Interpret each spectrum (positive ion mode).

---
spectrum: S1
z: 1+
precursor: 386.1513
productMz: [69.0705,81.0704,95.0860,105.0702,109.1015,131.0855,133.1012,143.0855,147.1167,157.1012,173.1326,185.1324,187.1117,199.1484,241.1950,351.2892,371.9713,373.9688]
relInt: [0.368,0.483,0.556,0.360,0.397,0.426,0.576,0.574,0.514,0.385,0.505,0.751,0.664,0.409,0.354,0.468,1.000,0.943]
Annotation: Tentative composition C21H25NO4P+. This ion alone may not settle the call. Eluted at 9.8 min.
Peak assignments: m/z 241.1950 C18H25+; m/z 199.1484 C15H19+; m/z 187.1117 C13H15O+; m/z 185.1324 C14H17+; m/z 173.1326 C13H17+; m/z 157.1012 C12H13+; m/z 147.1167 C11H15+; m/z 143.0855 C11H11+; m/z 133.1012 C10H13+; m/z 131.0855 C10H11+; m/z 109.1015 C8H13+; m/z 105.0702 C8H9+; m/z 95.0860 C7H11+; m/z 81.0704 C6H9+; m/z 69.0705 C5H9+

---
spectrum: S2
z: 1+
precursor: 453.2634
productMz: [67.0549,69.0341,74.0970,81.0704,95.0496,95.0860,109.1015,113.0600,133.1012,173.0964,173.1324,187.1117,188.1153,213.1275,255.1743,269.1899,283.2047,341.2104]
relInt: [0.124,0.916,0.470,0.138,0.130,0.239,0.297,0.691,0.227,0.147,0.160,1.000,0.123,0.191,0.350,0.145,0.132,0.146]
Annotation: Tentative composition C28H37O5+. Eluted at 9.8 min.
Peak assignments: m/z 269.1899 C19H25O+; m/z 255.1743 C18H23O+; m/z 213.1275 C15H17O+; m/z 187.1117 C13H15O+; m/z 173.1324 C13H17+; m/z 173.0964 C12H13O+; m/z 133.1012 C10H13+; m/z 113.0600 C6H9O2+; m/z 109.1015 C8H13+; m/z 95.0860 C7H11+; m/z 95.0496 C6H7O+; m/z 81.0704 C6H9+; m/z 69.0341 C4H5O+; m/z 67.0549 C5H7+

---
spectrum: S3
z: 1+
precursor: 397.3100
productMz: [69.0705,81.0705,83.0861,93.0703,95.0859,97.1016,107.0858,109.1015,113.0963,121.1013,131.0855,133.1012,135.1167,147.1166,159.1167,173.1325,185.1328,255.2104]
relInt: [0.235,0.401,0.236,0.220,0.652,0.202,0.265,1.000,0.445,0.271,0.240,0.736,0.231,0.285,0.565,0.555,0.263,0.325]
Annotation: Tentative composition C27H41O2+. Eluted at 9.8 min.
Peak assignments: m/z 255.2104 C19H27+; m/z 185.1328 C14H17+; m/z 173.1325 C13H17+; m/z 159.1167 C12H15+; m/z 147.1166 C11H15+; m/z 135.1167 C10H15+; m/z 133.1012 C10H13+; m/z 131.0855 C10H11+; m/z 121.1013 C9H13+; m/z 113.0963 C7H13O+; m/z 109.1015 C8H13+; m/z 107.0858 C8H11+; m/z 97.1016 C7H13+; m/z 95.0859 C7H11+; m/z 93.0703 C7H9+; m/z 83.0861 C6H11+; m/z 81.0705 C6H9+; m/z 69.0705 C5H9+

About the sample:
Source given for the study: environmental samples
Mass spectrometer: Q Exactive HF
Preparation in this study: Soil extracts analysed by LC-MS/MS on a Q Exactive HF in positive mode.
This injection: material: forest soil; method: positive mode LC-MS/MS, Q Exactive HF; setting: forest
Title: Tuebingen Forest Soil Meta-Metabolome
